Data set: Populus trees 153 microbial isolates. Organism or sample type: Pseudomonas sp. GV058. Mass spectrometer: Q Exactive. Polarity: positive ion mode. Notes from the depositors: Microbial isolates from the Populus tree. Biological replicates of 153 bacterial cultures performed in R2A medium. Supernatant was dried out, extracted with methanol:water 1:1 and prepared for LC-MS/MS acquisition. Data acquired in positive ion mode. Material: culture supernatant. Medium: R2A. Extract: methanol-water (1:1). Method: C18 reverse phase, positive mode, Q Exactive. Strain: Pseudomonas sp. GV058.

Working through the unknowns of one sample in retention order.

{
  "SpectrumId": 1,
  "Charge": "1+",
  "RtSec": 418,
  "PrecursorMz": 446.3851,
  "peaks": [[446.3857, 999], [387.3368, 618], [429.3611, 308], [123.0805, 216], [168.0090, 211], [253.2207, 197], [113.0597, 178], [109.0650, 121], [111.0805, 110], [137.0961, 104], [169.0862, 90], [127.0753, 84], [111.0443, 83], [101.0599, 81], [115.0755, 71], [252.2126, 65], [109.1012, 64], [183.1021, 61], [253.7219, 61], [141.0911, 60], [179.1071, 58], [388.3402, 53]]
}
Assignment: Best ion formula, uncertain: C26H48N5O+.

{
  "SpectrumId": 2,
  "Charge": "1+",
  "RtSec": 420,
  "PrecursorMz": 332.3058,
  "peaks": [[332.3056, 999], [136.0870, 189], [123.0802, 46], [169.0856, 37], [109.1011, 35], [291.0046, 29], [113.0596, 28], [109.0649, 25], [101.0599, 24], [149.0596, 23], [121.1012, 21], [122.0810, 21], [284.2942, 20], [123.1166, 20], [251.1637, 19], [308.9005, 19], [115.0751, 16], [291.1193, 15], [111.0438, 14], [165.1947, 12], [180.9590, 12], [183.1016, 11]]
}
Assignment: Best ion formula, uncertain: C21H38N3+. This ion alone may not settle the call. (p = 0.54).
Fragment ions: 109.1011 C8H13+; 121.1012 C9H13+; 123.0802 C6H9N3+•; 123.1166 C9H15+; 136.0870 C7H10N3+; 332.3056 precursor

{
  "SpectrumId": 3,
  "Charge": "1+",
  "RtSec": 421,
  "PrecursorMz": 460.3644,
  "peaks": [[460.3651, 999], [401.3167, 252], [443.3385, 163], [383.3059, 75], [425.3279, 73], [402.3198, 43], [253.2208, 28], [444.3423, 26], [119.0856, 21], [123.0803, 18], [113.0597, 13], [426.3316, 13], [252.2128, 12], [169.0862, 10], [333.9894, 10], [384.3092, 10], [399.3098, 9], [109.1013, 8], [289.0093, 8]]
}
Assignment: Best ion formula, uncertain: C26H46N5O2+. (p = 0.69).
Fragment ions: 113.0597 C6H9O2+; 119.0856 C9H11+; 123.0803 C8H11O+; 383.3059 C25H39N2O+; 401.3167 C25H41N2O2+; 425.3279 C26H41N4O+; 443.3385 C26H43N4O2+; 460.3651 precursor

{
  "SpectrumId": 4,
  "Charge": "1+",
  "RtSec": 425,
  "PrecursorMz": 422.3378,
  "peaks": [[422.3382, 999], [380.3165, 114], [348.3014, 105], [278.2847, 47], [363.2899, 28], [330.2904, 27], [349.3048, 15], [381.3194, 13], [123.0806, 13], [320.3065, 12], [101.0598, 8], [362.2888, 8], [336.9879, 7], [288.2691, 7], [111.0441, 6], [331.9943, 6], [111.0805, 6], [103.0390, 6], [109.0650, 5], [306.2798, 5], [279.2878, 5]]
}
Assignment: Ranked ion formulas (unconfirmed): C24H44N3O3+ (score 0.51, explains 78%). The first would be C24H43N3O3 as [M+H]+. Under C24H44N3O3+: peaks explained: 380.3165 C23H42NO3+, 363.2899 C23H39O3+, 348.3014 C21H38N3O+, 330.2904 C21H36N3+, 320.3065 C20H38N3+, 306.2798 C20H36NO+, 288.2691 C20H34N+, 278.2847 C19H36N+, 123.0806 C8H11O+, 111.0805 C7H11O+, 111.0441 C6H7O2+, 109.0650 C7H9O+, 103.0390 C4H7O3+, 101.0598 C5H9O2+.

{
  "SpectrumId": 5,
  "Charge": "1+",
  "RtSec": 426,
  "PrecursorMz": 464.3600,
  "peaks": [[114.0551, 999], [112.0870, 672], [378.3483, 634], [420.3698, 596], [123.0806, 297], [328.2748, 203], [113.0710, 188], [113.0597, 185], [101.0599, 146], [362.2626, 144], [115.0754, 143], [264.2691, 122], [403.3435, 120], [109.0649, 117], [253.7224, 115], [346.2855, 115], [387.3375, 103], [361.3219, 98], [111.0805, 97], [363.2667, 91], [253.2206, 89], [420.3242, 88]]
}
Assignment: Ranked ion formulas (unconfirmed): C25H46N5O3+ (score 0.37, explains 92%). Mass differences fit CO2 to 420.3698. By mass alone: 123.0806 C8H11O+, 115.0754 C6H11O2+, 114.0551 C5H8NO2+, 113.0710 C5H9N2O+, 113.0597 C6H9O2+, 112.0870 C5H10N3+, 111.0805 C7H11O+, 109.0649 C7H9O+, 101.0599 C5H9O2+.

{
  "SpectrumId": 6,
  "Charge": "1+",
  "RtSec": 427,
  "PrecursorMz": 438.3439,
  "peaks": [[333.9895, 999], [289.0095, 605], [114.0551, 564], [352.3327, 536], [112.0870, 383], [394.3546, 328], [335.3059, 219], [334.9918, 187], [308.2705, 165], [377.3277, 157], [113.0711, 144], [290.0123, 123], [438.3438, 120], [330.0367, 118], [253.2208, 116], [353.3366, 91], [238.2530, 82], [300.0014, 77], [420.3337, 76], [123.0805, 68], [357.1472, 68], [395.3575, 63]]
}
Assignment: Best ion formula, uncertain: C23H44N5O3+. (p = 0.73).
Fragment ions: 112.0870 C5H10N3+; 113.0711 C5H9N2O+; 114.0551 C5H8NO2+; 123.0805 C8H11O+; 238.2530 C16H32N+; 308.2705 C18H34N3O+; 335.3059 C21H39N2O+; 352.3327 C21H42N3O+; 377.3277 C22H41N4O+; 394.3546 C22H44N5O+; 420.3337 C23H42N5O2+; 438.3438 precursor

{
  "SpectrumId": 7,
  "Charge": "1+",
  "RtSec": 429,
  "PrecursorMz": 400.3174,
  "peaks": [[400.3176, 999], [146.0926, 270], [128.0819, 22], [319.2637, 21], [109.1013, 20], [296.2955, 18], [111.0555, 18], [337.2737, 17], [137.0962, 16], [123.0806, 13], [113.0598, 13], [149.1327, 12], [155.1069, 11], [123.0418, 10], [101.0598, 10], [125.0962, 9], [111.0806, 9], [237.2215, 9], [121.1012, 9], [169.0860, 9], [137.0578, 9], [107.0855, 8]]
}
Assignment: Ranked ion formulas (unconfirmed): C21H42N3O4+ (score 0.59, explains 93%). The first would be C21H41N3O4 as [M+H]+. Under C21H42N3O4+: fragments: 296.2955 C19H38NO+, 155.1069 C9H15O2+, 149.1327 C11H17+, 146.0926 C5H12N3O2+, 137.0962 C9H13O+, 128.0819 C5H10N3O+, 123.0806 C8H11O+, 113.0598 C6H9O2+, 111.0555 C5H7N2O+, 109.1013 C8H13+.

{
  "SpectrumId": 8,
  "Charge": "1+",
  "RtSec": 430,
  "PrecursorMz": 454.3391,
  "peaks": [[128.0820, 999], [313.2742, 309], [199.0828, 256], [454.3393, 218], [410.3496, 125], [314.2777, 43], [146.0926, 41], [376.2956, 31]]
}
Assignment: Ranked ion formulas (unconfirmed): C23H44N5O4+ (score 0.56, explains 86%). The first would be C23H43N5O4 as [M+H]+. Under C23H44N5O4+: peaks explained: 410.3496 C22H44N5O2+, 313.2742 C19H37O3+, 199.0828 C7H11N4O3+, 146.0926 C5H12N3O2+, 128.0820 C5H10N3O+. Mass differences fit CO2 to 410.3496.

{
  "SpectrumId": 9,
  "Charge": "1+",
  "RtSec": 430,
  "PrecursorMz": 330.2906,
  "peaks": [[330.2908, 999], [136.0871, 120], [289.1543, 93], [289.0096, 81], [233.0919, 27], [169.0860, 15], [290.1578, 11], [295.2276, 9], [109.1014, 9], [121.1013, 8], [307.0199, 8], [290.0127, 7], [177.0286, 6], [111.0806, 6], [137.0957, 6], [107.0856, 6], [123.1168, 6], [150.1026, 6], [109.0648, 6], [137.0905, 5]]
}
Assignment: Best ion formula, uncertain: C21H36N3+. This ion alone may not settle the call.

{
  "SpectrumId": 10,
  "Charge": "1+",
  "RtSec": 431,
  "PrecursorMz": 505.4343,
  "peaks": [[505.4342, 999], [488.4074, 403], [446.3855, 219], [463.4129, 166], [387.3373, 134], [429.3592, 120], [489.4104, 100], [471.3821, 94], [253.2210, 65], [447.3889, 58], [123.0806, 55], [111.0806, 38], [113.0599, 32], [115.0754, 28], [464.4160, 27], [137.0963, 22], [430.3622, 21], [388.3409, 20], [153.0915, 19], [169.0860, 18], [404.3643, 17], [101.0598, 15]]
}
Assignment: Mass differences fit NH3 to 488.4074. By mass alone: 137.0963 C9H13O+, 123.0806 C8H11O+, 115.0754 C6H11O2+, 113.0599 C6H9O2+, 111.0806 C7H11O+.

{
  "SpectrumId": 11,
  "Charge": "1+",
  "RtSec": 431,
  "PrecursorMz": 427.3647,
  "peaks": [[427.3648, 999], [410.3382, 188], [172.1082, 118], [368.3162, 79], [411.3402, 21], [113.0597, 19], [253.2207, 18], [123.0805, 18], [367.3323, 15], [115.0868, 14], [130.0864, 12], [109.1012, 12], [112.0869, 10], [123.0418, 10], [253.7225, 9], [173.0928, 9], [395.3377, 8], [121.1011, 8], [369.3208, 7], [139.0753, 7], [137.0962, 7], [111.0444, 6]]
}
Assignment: Likely CCCCCCCCCCCCCCCC(=O)NC(CCCN=C(N)N)C(=O)OC or a close isomer (C23H46N4O3, [M+H]+). Likely class: Carboxylic acids and derivatives. (p = 0.73).
Structure candidates for C23H46N4O3 [M+H]+, most likely first: CCCCCCCCCCCCCCCC(=O)NC(CCCN=C(N)N)C(=O)OC (0.73); something else (0.27)
Fragment ions: 109.1012 C8H13+; 112.0869 C5H10N3+; 113.0597 C6H9O2+; 115.0868 C5H11N2O+; 121.1011 C9H13+; 123.0805 C8H11O+; 130.0864 C6H12NO2+; 172.1082 C7H14N3O2+; 173.0928 C7H13N2O3+; 367.3323 C22H43N2O2+; 368.3162 C22H42NO3+; 395.3377 C22H43N4O2+; 410.3382 C23H44N3O3+; 427.3648 precursor

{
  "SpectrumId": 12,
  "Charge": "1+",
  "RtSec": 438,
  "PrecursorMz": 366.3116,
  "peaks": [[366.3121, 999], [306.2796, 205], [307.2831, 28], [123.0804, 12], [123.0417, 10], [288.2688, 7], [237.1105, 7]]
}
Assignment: Ion C21H40N3O2+, likely [M+H]+ of C21H39N3O2; structure open. (p = 0.86).
Structure candidates for C21H39N3O2 [M+H]+, most likely first: C=C(CCC(C)C)C1CCC(C)(O)C2CCC(O)(CCNC(=N)N)C2C1 (in silico) (0.08); 2-[2-(carbamoylamino)ethenyl]octadec-9-enamide, CCCCCCCCC=CCCCCCCC(C=CNC(N)=O)C(N)=O (0.03); something else (0.89)
Fragment ions: 123.0804 C8H11O+; 306.2796 C20H36NO+; 366.3121 precursor

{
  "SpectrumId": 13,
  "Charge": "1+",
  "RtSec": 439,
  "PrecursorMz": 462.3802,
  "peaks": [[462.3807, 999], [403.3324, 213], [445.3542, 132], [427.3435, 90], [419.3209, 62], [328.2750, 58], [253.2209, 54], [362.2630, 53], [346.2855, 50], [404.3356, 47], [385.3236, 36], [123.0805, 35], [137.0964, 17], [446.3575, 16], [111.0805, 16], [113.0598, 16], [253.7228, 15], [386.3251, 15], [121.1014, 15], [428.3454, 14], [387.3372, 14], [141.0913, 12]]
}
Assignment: Ion C26H48N5O2+, likely [M+H]+ of C26H47N5O2; structure open. (p = 0.78).
Structure candidates for C26H47N5O2 [M+H]+, most likely first: CCCCCCCCC(CCCCC)CCC(NC1=NC=CC1)C(=CC(=O)O)CN=C(N)N (0.05); CCCCCCCCC(CCC(C)C)CCC(NC1=NC=CC1)C(=CC(=O)O)CN=C(N)N (0.05); something else (0.90)
Fragment ions: 111.0805 C7H11O+; 113.0598 C6H9O2+; 121.1014 C9H13+; 123.0805 C8H11O+; 137.0964 C9H13O+; 141.0913 C8H13O2+; 328.2750 C21H34N3+; 346.2855 C21H36N3O+; 387.3372 C25H43N2O+; 403.3324 C25H43N2O2+; 427.3435 C26H43N4O+; 445.3542 C26H45N4O2+; 462.3807 precursor

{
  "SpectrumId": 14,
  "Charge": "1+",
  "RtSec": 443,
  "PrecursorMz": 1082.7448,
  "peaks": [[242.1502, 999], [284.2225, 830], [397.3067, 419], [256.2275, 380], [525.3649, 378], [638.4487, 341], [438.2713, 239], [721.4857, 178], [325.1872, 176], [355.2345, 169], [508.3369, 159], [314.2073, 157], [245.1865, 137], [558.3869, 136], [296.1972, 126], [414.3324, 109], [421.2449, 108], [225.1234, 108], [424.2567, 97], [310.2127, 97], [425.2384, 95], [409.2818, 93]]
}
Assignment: [M+H]+ of C54H99N9O13; a weak lead is Syringafactin A, CCCCCCCC(O)CC(=O)NC(CC(C)C)C(=O)NC(CC(C)C)C(=O)NC(CCC(N)=O)C(=O)NC(CC(C)C)C(=O)NC(C(=O)NC(C(=O)NC(CC(C)C)C(=O)NC(CC(C)C)C(=O)O)C(C)C)C(C)O or something close to it. (p = 0.51).
Fragment ions: 225.1234 C11H17N2O3+; 242.1502 C11H20N3O3+; 245.1865 C12H25N2O3+; 256.2275 C15H30NO2+; 284.2225 C16H30NO3+; 296.1972 C15H26N3O3+; 310.2127 C16H28N3O3+; 314.2073 C15H28N3O4+; 414.3324 C22H44N3O4+

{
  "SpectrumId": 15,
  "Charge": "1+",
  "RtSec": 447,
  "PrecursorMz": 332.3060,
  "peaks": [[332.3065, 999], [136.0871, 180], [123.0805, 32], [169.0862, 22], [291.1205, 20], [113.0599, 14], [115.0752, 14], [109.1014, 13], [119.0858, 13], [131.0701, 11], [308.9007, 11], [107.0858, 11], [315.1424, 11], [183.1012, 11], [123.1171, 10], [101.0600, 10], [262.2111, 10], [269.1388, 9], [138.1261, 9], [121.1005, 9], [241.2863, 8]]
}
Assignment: Best ion formula, uncertain: C21H38N3+. This ion alone may not settle the call. (p = 0.58).
Fragment ions: 107.0858 C8H11+; 109.1014 C8H13+; 119.0858 C9H11+; 121.1005 C9H13+; 123.1171 C9H15+; 136.0871 C7H10N3+; 332.3065 precursor

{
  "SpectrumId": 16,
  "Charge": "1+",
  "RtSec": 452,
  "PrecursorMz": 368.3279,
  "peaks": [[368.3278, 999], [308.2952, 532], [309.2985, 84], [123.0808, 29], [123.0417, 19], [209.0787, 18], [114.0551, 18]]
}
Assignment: Ranked ion formulas (unconfirmed): C21H42N3O2+ (score 0.71, explains 54%). The first would be C21H41N3O2 as [M+H]+. Under C21H42N3O2+: assigned ions: 308.2952 C20H38NO+, 123.0808 C8H11O+.

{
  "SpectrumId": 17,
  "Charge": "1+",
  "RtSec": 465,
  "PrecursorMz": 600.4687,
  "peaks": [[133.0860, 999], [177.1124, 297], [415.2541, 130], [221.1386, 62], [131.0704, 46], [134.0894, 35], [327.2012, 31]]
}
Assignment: Likely Polidocanol, CCCCCCCCCCCCOCCOCCOCCOCCOCCOCCOCCOCCOCCO or a close isomer (C30H62O10, [M+NH4]+). Likely class: Organooxygen compounds. (p = 0.76).
Structure candidates for C30H62O10 [M+NH4]+, most likely first: Polidocanol, CCCCCCCCCCCCOCCOCCOCCOCCOCCOCCOCCOCCOCCO (0.76); something else (0.24)
Fragment ions: 131.0704 C6H11O3+; 133.0860 C6H13O3+; 177.1124 C8H17O4+; 221.1386 C10H21O5+; 415.2541 C18H39O10+

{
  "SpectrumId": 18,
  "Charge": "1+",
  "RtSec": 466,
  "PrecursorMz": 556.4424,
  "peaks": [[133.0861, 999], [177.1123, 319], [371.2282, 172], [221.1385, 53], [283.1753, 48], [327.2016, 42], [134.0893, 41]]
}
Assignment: [M+NH4]+ of C28H58O9; a weak lead is Octaethylene glycol monododecyl ether, CCCCCCCCCCCCOCCOCCOCCOCCOCCOCCOCCOCCO or something close to it. Likely class: Organooxygen compounds. (p = 0.68).
Structure candidates for C28H58O9 [M+NH4]+, most likely first: Octaethylene glycol monododecyl ether, CCCCCCCCCCCCOCCOCCOCCOCCOCCOCCOCCOCCO (0.68); something else (0.32)
Fragment ions: 133.0861 C6H13O3+; 177.1123 C8H17O4+; 221.1385 C10H21O5+; 283.1753 C12H27O7+; 327.2016 C14H31O8+; 371.2282 C16H35O9+

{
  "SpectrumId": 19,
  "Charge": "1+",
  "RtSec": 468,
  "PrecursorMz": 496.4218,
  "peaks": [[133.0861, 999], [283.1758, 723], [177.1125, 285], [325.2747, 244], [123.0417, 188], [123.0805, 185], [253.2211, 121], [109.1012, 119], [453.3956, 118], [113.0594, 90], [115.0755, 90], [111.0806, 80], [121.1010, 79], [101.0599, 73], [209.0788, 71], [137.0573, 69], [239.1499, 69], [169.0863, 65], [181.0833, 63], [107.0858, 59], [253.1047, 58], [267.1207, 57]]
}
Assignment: Best ion formula, uncertain: C26H58NO7+. A better scan would help confirm this. (p = 0.72).
Structure candidates for C26H54O7 [M+NH4]+, most likely first: 3,6,9,12,15,18-Hexaoxadotriacontan-1-ol, CCCCCCCCCCCCCCOCCOCCOCCOCCOCCOCCO (0.24); something else (0.76)
Fragment ions: 101.0599 C5H9O2+; 107.0858 C8H11+; 109.1012 C8H13+; 111.0806 C7H11O+; 113.0594 C6H9O2+; 115.0755 C6H11O2+; 121.1010 C9H13+; 123.0805 C8H11O+; 169.0863 C9H13O3+; 239.1499 C10H23O6+; 283.1758 C12H27O7+

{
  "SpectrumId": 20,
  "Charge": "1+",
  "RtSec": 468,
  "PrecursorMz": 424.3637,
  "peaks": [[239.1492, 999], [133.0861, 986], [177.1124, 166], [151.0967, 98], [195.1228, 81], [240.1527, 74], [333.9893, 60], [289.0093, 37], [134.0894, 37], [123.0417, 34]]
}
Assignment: Likely Laureth-5, CCCCCCCCCCCCOCCOCCOCCOCCOCCO or a close isomer (C22H46O6, [M+NH4]+). Likely class: Organooxygen compounds. (p = 0.79).
Structure candidates for C22H46O6 [M+NH4]+, most likely first: Laureth-5, CCCCCCCCCCCCOCCOCCOCCOCCOCCO (0.44); CCCCCCCCCCC(C)OCCOCCOCCOCCOCCO (0.17); CCCCCCCCCC(CC)OCCOCCOCCOCCOCCO (0.04); CCCCCCCC(CCCC)OCCOCCOCCOCCOCCO (0.03); something else (0.32)
Fragment ions: 151.0967 C6H15O4+; 195.1228 C8H19O5+; 239.1492 C10H23O6+

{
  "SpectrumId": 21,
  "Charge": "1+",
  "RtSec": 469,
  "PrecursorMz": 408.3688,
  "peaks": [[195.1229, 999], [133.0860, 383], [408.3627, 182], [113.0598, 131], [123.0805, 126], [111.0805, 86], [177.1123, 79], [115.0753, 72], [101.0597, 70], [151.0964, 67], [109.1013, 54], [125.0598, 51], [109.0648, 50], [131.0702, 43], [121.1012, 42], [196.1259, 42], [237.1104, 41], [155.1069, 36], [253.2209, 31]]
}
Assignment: [M+NH4]+ of C22H46O5; a weak lead is 2-[2-[2-(2-tetradecoxyethoxy)ethoxy]ethoxy]ethanol, CCCCCCCCCCCCCCOCCOCCOCCOCCO or something close to it. (p = 0.68).
Structure candidates for C22H46O5 [M+NH4]+, most likely first: 2-[2-[2-(2-tetradecoxyethoxy)ethoxy]ethoxy]ethanol, CCCCCCCCCCCCCCOCCOCCOCCOCCO (0.68); something else (0.32)
Fragment ions: 101.0597 C5H9O2+; 109.0648 C7H9O+; 109.1013 C8H13+; 111.0805 C7H11O+; 113.0598 C6H9O2+; 115.0753 C6H11O2+; 121.1012 C9H13+; 123.0805 C8H11O+; 125.0598 C7H9O2+; 131.0702 C6H11O3+; 151.0964 C6H15O4+; 195.1229 C8H19O5+

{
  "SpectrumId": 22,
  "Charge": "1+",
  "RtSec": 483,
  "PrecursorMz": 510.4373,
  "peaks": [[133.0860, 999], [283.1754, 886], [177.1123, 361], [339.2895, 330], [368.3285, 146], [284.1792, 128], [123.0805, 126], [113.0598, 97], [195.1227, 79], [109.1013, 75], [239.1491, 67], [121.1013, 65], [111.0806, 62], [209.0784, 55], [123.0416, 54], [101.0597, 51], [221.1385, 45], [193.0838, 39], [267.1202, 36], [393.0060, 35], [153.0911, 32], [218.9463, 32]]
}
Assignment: Ion C27H60NO7+, likely [M+NH4]+ of C27H56O7; structure open. (p = 0.89).
Structure candidates for C27H56O7 [M+NH4]+, most likely first: CCCCCCCCCCCCCCCOCCOCCOCCOCCOCCOCCO (0.33); CCCCCCCCCCCCCC(C)OCCOCCOCCOCCOCCOCCO (in silico) (0.06); something else (0.61)
Fragment ions: 101.0597 C5H9O2+; 109.1013 C8H13+; 111.0806 C7H11O+; 113.0598 C6H9O2+; 121.1013 C9H13+; 123.0805 C8H11O+; 195.1227 C8H19O5+; 239.1491 C10H23O6+; 283.1754 C12H27O7+
